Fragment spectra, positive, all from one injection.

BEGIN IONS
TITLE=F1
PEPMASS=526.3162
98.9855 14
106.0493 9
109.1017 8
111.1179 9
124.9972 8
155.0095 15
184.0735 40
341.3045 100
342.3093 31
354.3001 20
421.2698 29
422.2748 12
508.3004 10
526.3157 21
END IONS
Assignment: Tentatively the lipid LPS 18:0 (C24H48NO9P, [M+H]+). (p = 0.62). Retention 7.7 min.
Fragment ions: m/z 98.9855 H4O4P+; m/z 106.0493 C3H8NO3+; m/z 109.1017 C8H13+; m/z 111.1179 C8H15+; m/z 155.0095 C3H8O5P+; m/z 184.0735 C5H15NO4P+; m/z 341.3045 C21H41O3+; m/z 354.3001 C21H40NO3+; m/z 421.2698 C21H42O6P+; m/z 508.3004 C24H47NO8P+ (H2O lost); m/z 526.3157 C24H49NO9P+ precursor

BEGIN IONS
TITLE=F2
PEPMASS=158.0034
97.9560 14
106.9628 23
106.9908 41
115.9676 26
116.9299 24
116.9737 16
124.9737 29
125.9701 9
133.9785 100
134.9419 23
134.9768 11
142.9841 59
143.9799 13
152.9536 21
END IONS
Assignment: Reads as inorganic or metal-containing ion. (p = 0.80). Retention 1.5 min.

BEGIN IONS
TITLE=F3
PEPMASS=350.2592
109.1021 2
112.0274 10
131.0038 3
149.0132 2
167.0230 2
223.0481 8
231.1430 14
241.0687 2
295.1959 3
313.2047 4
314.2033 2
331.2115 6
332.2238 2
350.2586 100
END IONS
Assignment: Formula: undetermined. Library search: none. Retention 9.0 min.

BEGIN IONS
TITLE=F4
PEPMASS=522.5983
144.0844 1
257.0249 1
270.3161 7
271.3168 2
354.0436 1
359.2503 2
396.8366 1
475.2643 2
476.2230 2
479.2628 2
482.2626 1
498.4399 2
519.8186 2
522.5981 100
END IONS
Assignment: Best ion formula, uncertain: C36H76N+. Retention 10.6 min.

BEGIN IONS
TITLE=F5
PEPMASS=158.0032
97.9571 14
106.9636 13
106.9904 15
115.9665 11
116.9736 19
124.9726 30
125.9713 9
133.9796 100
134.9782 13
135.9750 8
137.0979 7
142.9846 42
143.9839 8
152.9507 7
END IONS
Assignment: Reads as inorganic or metal-containing ion. (p = 0.80). Retention 4.1 min.

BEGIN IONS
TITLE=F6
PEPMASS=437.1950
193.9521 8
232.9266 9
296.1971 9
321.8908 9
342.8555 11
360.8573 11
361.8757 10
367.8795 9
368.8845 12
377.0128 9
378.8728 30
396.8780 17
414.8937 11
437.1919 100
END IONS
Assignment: Best ion formula, uncertain: C24H30NaO6+. This ion alone may not settle the call. Retention 5.2 min.

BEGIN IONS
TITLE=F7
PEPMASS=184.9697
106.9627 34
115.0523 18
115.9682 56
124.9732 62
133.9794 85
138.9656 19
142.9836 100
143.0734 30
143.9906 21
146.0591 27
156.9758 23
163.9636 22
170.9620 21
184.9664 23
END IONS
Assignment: Reads as inorganic or metal-containing ion. (p = 0.80). Retention 2.0 min.

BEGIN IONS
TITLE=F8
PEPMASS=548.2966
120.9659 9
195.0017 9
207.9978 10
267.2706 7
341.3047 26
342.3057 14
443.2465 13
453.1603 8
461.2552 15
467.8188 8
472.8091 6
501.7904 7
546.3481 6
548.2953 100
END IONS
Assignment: Tentatively the lipid LPS 18:0 (C24H48NO9P, [M+Na]+). (p = 0.56). Retention 7.7 min.
Fragment ions: m/z 207.9978 C3H8NNaO6P+; m/z 267.2706 C18H35O+; m/z 341.3047 C21H41O3+; m/z 548.2953 C24H48NNaO9P+ precursor

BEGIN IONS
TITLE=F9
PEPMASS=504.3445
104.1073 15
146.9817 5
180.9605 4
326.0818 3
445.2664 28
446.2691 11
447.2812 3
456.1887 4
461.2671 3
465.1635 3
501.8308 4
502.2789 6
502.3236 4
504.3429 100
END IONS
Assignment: Tentatively the lipid LPC O-16:0 (C24H52NO6P, [M+Na]+). (p = 0.58). Retention 7.0 min.
Fragment ions: m/z 104.1073 C5H14NO+; m/z 146.9817 C2H5NaO4P+; m/z 445.2664 C21H43NaO6P+ (C3H9N lost); m/z 447.2812 C21H45NaO6P+ (C3H7N lost); m/z 504.3429 C24H52NNaO6P+ precursor

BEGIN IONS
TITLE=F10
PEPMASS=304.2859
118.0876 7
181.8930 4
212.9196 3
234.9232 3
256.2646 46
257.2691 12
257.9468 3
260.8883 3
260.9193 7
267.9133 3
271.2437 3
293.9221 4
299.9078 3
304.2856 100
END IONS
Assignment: Best ion formula, uncertain: C17H38NO3+. (p = 0.57). Retention 5.2 min.
Fragment ions: m/z 118.0876 C5H12NO2+; m/z 256.2646 C16H34NO+ (CH4O2 lost); m/z 304.2856 C17H38NO3+ precursor

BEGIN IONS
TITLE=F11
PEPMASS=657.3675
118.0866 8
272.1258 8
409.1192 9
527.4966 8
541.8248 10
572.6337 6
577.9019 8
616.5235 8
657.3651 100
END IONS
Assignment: Best ion formula, uncertain: C28H58NaO15+. This ion alone may not settle the call. Retention 3.6 min.

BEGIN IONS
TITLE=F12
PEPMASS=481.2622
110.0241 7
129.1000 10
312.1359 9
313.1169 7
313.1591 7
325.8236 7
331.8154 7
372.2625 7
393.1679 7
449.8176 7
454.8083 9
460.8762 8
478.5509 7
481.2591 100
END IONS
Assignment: Best ion formula, uncertain: C20H42NaO11+. This ion alone may not settle the call. Retention 3.3 min.

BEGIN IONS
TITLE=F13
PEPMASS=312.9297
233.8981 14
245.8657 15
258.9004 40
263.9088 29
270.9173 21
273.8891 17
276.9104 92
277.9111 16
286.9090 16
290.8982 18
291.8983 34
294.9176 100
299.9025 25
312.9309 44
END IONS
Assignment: Losses from the precursor: H2O to 294.9176, 2 H2O to 276.9104, C2H2O to 270.9173, 3 H2O to 258.9004. Formula: undetermined. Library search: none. Retention 1.2 min.

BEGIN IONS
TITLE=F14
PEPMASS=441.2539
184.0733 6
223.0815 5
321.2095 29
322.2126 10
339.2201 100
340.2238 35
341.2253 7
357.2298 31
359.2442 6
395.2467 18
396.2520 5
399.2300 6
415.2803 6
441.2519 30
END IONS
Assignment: Losses from the precursor: CH2O2 to 395.2467. Tentative formulas, best first: C21H37N4O4S+, score 0.10. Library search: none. Retention 9.5 min.

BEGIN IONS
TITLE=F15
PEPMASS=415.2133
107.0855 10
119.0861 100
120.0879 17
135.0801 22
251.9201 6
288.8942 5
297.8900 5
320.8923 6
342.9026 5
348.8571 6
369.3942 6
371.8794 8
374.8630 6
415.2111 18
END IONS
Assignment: C24H31O6+; most likely C24H30O6 as [M+H]+. No structure assigned. (p = 0.80). Retention 5.5 min.
Fragment ions: m/z 107.0855 C8H11+; m/z 119.0861 C9H11+; m/z 135.0801 C9H11O+; m/z 415.2111 C24H31O6+ precursor

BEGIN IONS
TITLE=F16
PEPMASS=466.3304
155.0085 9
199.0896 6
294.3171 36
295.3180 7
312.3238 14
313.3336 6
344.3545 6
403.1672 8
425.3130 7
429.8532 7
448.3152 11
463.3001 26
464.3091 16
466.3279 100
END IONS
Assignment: Best ion formula, uncertain: C23H49NO6P+. Retention 8.0 min.

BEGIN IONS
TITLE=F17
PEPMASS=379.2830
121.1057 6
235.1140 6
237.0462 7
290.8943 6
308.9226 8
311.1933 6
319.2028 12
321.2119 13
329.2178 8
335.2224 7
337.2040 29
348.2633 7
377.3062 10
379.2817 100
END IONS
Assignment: The ion is C21H40NaO4+. This ion alone may not settle the call. Retention 9.4 min.

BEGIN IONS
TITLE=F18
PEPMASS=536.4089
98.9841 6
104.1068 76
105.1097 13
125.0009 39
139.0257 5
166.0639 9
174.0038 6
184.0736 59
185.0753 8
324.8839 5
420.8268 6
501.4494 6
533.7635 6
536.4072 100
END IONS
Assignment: Tentatively the lipid LPC O-20:1 (C28H58NO6P, [M+H]+). (p = 0.53). Retention 8.3 min.
Fragment ions: m/z 98.9841 H4O4P+; m/z 104.1068 C5H14NO+; m/z 125.0009 C2H6O4P+; m/z 184.0736 C5H15NO4P+; m/z 536.4072 C28H59NO6P+ precursor

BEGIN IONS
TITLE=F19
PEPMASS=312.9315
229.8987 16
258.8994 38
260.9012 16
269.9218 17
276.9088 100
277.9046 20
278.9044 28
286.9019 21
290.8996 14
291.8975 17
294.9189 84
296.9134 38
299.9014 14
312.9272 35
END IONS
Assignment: Losses from the precursor: 2 H2O to 276.9088, 3 H2O to 258.8994. Formula: undetermined. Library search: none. Retention 2.3 min.

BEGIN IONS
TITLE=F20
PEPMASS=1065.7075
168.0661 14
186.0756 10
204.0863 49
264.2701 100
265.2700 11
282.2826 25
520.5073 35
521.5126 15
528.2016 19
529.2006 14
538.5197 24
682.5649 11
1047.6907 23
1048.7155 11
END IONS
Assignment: C54H101N2O18+; most likely C54H100N2O18 as [M+H]+. No structure assigned. (p = 0.75). Retention 11.0 min.
Possible structures for C54H100N2O18 [M+H]+ (probability): GA2 d18:1/16:0, CCCCCCCCCCCCCC=CC(O)C(COC1OC(CO)C(OC2OC(CO)C(OC3OC(CO)C(O)C(O)C3NC(C)=O)C(O)C2O)C(O)C1O)NC(=O)CCCCCCCCCCCCCCC (0.21); CCCCCCCCCCCCCC=CC(O)C(COC1OC(CO)C(OC2OC(CO)C(O)C(OC3OC(CO)C(O)C(O)C3NC(C)=O)C2O)C(O)C1O)NC(=O)CCCCCCCCCCCCCCC (0.20); GA2 d20:1/14:0, CCCCCCCCCCCCCCCC=CC(O)C(COC1OC(CO)C(OC2OC(CO)C(OC3OC(CO)C(O)C(O)C3NC(C)=O)C(O)C2O)C(O)C1O)NC(=O)CCCCCCCCCCCCC (0.06); GA2 d18:0/16:1, CCCCCCCCCC=CCCCCC(=O)NC(COC1OC(CO)C(OC2OC(CO)C(OC3OC(CO)C(O)C(O)C3NC(C)=O)C(O)C2O)C(O)C1O)C(O)CCCCCCCCCCCCCCC (0.05); GA2 d20:0/14:1, CCCCC=CCCCCCCCC(=O)NC(COC1OC(CO)C(OC2OC(CO)C(OC3OC(CO)C(O)C(O)C3NC(C)=O)C(O)C2O)C(O)C1O)C(O)CCCCCCCCCCCCCCCCC (0.04); something else (0.44)
Fragment ions: m/z 168.0661 C8H10NO3+; m/z 186.0756 C8H12NO4+; m/z 204.0863 C8H14NO5+; m/z 264.2701 C18H34N+; m/z 282.2826 C18H36NO+; m/z 682.5649 C40H76NO7+; m/z 1047.6907 C54H99N2O17+ (H2O lost)

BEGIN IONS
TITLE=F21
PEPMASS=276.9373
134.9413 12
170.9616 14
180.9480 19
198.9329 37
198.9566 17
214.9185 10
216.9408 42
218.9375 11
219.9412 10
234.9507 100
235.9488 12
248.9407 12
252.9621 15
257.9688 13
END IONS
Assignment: Reads as inorganic or metal-containing ion. This scan alone may not settle the call. (p = 0.78). Retention 1.0 min.

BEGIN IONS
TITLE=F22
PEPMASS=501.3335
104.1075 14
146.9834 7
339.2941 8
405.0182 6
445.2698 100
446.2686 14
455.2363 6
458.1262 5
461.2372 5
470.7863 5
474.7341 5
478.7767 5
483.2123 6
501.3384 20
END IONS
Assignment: Losses from the precursor: C4H8 to 445.2698. Formula: undetermined. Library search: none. Retention 7.0 min.

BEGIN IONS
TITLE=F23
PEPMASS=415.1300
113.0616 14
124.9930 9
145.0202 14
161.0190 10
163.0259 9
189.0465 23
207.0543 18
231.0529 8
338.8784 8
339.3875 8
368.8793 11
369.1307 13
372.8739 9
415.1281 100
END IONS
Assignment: Formula: undetermined. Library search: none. Retention 4.9 min.

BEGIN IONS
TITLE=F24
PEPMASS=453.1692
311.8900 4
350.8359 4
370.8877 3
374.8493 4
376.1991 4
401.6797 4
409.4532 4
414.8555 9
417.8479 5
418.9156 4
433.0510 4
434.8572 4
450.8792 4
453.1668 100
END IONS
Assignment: Best ion formula, uncertain: C24H30KO6+. This ion alone may not settle the call. Retention 5.5 min.

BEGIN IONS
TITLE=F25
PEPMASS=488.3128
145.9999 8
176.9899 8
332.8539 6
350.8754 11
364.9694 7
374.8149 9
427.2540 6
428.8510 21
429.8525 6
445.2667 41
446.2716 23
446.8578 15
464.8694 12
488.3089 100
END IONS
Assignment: Best ion formula, uncertain: C23H48NNaO6P+. This ion alone may not settle the call. Retention 8.0 min.

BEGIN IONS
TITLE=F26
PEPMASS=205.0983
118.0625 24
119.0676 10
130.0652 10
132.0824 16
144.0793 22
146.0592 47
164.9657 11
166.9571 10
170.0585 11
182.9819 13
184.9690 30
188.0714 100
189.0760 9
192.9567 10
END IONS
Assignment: C11H13N2O2+; most likely C11H12N2O2 as [M+H]+. No structure assigned. (p = 0.78). Retention 1.4 min.
Possible structures for C11H12N2O2 [M+H]+ (probability): Tryptophan, NC(Cc1c[nH]c2ccccc12)C(=O)O (0.18); 2-(1H-indol-3-ylmethylamino)acetic acid, O=C(O)CNCc1c[nH]c2ccccc12 (0.07); something else (0.75)
Fragment ions: m/z 130.0652 C9H8N+ (C2H5NO2 lost); m/z 132.0824 C9H10N+ (C2H3NO2 lost); m/z 144.0793 C10H10N+ (CH3NO2 lost); m/z 146.0592 C9H8NO+ (C2H5NO lost); m/z 170.0585 C11H8NO+ (H2O + NH3 lost); m/z 188.0714 C11H10NO2+ (NH3 lost)

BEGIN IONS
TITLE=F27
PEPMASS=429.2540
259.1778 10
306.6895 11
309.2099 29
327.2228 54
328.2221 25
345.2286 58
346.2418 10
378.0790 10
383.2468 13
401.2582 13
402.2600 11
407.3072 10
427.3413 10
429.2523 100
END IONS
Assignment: Losses from the precursor: CO to 401.2582, CH2O2 to 383.2468. Formula: undetermined. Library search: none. Retention 9.7 min.

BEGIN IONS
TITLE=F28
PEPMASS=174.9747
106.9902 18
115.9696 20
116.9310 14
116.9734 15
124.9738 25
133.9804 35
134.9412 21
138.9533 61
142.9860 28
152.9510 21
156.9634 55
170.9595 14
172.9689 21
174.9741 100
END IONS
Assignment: Reads as inorganic or metal-containing ion. This scan alone may not settle the call. (p = 0.78). Retention 2.2 min.

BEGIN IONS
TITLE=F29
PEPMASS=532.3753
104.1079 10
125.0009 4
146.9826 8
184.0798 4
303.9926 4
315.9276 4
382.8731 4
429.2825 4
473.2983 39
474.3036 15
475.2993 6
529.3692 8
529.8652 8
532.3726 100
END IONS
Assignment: Tentatively the lipid LPC O-18:0 (C26H56NO6P, [M+Na]+). (p = 0.58). Retention 8.1 min.
Fragment ions: m/z 104.1079 C5H14NO+; m/z 473.2983 C23H47NaO6P+ (C3H9N lost); m/z 532.3726 C26H56NNaO6P+ precursor

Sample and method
Instrument: maXis
Preparation in this study: Tooth scrapings extracted with 2:1:1 methanol-acetonitrile-water, sonicated, dried, redissolved in 80% methanol; UPLC Kinetex C18, maXis Q-TOF, positive ESI, m/z 50-2000, data-dependent MS/MS.
Time: baseline (visit 1)
Method: C18 reversed-phase UPLC, maXis Q-TOF, positive ESI
Clinical group: chronic periodontitis
Data set: Periodontitis
